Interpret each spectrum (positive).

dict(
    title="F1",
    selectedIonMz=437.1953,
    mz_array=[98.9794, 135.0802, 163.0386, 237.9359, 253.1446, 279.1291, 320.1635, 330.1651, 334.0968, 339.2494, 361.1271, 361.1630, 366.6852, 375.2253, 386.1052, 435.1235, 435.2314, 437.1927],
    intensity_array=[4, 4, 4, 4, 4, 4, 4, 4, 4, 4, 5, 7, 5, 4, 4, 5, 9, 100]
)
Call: Tentative composition C24H30NaO6+. This ion alone may not settle the call. Retention time: 227 s.

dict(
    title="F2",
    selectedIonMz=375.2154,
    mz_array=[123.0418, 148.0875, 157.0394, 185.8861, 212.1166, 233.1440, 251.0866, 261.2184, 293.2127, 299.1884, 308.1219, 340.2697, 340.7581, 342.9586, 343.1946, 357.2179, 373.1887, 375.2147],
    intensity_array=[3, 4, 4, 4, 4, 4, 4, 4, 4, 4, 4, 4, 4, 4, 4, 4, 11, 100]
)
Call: Tentative composition C20H32NaO5+. This ion alone may not settle the call. Retention time: 248 s.

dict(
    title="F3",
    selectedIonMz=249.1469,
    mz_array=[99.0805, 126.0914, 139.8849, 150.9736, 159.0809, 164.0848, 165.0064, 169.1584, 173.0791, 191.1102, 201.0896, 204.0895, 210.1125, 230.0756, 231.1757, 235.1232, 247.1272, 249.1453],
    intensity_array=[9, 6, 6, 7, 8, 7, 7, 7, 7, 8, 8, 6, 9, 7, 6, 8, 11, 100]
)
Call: Tentative composition C15H21O3+. This scan alone may not settle the call. Retention time: 254 s.

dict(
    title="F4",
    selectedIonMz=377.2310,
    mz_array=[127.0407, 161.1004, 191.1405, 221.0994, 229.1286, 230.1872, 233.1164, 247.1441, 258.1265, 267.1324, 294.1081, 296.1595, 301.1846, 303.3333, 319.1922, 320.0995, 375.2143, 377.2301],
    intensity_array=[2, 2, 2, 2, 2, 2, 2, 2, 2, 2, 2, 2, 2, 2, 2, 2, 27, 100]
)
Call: Tentative composition C20H34NaO5+. This ion alone may not settle the call. Retention time: 201 s.

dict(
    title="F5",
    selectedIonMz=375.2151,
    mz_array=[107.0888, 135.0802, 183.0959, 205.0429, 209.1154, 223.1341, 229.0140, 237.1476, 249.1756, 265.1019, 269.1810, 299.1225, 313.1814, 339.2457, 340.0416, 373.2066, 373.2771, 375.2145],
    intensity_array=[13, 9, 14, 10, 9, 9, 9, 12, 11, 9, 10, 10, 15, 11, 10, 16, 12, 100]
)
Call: Tentative composition C22H31O5+. This scan alone may not settle the call. Retention time: 207 s.

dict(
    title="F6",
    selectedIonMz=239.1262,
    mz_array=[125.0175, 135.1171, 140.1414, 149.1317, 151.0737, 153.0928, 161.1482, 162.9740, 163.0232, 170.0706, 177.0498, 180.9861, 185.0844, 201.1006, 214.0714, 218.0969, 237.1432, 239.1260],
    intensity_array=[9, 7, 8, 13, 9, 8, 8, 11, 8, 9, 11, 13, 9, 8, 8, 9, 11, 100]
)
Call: Tentative composition C13H19O4+. This scan alone may not settle the call. Retention time: 190 s.

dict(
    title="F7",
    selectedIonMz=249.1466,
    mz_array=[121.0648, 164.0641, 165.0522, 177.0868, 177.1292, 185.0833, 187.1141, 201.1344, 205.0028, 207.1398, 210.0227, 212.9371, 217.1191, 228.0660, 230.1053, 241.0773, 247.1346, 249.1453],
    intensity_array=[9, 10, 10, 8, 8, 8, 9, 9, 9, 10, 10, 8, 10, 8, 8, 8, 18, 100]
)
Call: Tentative composition C15H21O3+. This scan alone may not settle the call. Retention time: 224 s.

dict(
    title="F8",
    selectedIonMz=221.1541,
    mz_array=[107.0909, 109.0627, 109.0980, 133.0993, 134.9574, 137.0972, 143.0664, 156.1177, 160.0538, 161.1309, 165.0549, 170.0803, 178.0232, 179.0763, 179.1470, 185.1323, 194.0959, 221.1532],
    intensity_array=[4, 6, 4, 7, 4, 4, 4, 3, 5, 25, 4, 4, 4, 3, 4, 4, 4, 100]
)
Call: Tentative composition C14H21O2+. Retention time: 230 s.

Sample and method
Source: Cyanobacteria
MS platform: maXis
Preparation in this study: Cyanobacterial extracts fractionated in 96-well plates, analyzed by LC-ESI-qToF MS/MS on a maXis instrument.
Sample: method: LC-ESI-qToF MS/MS, maXis
Dataset: Cyanobacteria
